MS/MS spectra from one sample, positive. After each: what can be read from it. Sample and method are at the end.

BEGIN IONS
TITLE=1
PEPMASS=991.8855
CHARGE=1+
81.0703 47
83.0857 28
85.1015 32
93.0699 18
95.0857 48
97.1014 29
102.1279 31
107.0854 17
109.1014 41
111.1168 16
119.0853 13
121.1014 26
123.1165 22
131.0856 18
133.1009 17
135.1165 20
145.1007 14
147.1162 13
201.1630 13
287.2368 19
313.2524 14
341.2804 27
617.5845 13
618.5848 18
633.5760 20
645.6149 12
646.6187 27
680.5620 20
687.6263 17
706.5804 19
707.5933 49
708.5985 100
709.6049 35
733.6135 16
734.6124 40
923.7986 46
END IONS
Small ions: 135.1165 C10H15+, 133.1009 C10H13+, 131.0856 C10H11+, 123.1165 C9H15+, 121.1014 C9H13+, 119.0853 C9H11+, 111.1168 C8H15+, 109.1014 C8H13+, 107.0854 C8H11+, 102.1279 C6H16N+, 97.1014 C7H13+, 95.0857 C7H11+, 93.0699 C7H9+, 85.1015 C6H13+, 83.0857 C6H11+, 81.0703 C6H9+. Formula: undetermined. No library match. RT = 18.0 min Energy setting: 25.

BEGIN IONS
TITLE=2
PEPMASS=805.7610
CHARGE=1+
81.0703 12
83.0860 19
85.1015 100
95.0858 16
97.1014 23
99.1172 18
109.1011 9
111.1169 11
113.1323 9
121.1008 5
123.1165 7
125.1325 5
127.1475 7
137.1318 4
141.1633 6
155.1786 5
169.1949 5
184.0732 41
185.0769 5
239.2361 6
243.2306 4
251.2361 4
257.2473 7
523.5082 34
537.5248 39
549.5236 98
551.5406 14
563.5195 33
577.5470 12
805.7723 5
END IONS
Small ions: 141.1633 C10H21+, 123.1165 C9H15+, 113.1323 C8H17+, 111.1169 C8H15+, 109.1011 C8H13+, 99.1172 C7H15+, 97.1014 C7H13+, 95.0858 C7H11+, 85.1015 C6H13+, 83.0860 C6H11+, 81.0703 C6H9+. Formula: undetermined. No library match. RT = 17.9 min Energy setting: 25.

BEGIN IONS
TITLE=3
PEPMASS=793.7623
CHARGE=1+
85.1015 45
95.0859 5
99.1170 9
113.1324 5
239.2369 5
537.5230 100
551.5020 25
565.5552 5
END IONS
Best ion formula, uncertain: C51H101O5+. RT = 18.0 min Energy setting: 25.
Peak assignments: 85.1015: C6H13+; 95.0859: C7H11+; 99.1170: C7H15+; 113.1324: C8H17+; 239.2369: C16H31O+; 537.5230: C35H69O3+; 551.5020: C35H67O4+; 565.5552: C37H73O3+

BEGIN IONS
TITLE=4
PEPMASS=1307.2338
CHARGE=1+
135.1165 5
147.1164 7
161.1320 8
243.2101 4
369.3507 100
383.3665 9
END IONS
Small ions: 161.1320 C12H17+, 147.1164 C11H15+. Formula: undetermined. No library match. RT = 17.9 min Energy setting: 25.

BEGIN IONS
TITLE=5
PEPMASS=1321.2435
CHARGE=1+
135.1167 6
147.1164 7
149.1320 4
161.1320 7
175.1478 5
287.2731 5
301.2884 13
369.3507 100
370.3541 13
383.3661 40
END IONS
Small ions: 147.1164 C11H15+, 135.1167 C10H15+. Formula: undetermined. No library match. RT = 17.9 min Energy setting: 25.

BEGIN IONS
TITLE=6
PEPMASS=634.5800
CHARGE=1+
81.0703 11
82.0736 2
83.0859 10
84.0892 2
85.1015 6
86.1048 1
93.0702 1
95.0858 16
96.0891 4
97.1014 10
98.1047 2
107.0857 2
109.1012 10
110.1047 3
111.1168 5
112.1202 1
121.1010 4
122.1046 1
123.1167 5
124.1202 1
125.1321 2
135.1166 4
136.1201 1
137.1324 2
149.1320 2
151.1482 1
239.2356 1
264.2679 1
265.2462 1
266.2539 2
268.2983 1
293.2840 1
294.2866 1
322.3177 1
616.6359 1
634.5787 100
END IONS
Small ions: 151.1482 C11H19+, 137.1324 C10H17+, 135.1166 C10H15+, 125.1321 C9H17+, 123.1167 C9H15+, 121.1010 C9H13+, 111.1168 C8H15+, 109.1012 C8H13+, 107.0857 C8H11+, 97.1014 C7H13+, 95.0858 C7H11+, 93.0702 C7H9+, 85.1015 C6H13+, 83.0859 C6H11+, 81.0703 C6H9+. Formula: undetermined. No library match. RT = 18.0 min Energy setting: 25.

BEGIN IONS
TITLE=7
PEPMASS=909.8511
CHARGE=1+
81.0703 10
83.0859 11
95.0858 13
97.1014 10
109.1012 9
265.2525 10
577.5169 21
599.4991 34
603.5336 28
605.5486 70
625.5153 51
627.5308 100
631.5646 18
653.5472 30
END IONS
Small ions: 109.1012 C8H13+, 97.1014 C7H13+, 95.0858 C7H11+, 83.0859 C6H11+, 81.0703 C6H9+. Formula: undetermined. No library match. The spectrum may be mixed. RT = 17.9 min Energy setting: 25.

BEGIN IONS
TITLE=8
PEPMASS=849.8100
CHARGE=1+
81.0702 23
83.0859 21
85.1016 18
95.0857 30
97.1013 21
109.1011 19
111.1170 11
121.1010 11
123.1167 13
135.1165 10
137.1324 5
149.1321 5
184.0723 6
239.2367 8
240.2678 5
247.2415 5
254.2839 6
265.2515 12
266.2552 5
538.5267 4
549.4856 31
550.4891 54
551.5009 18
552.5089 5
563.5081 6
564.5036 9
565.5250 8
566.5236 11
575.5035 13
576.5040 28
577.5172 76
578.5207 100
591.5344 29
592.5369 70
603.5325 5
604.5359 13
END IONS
Best ion formula, uncertain: C54H106NO5+. The selected precursor is its M+1 isotope peak. RT = 18.0 min Energy setting: 25.

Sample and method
Organism or sample type: Homo sapiens
Mass spectrometer: ABI Sciex 6600 TripleTOF
Strain: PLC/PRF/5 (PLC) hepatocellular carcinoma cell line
Genotype: circLARP2 knockout
Material: Cultured cells
Sample: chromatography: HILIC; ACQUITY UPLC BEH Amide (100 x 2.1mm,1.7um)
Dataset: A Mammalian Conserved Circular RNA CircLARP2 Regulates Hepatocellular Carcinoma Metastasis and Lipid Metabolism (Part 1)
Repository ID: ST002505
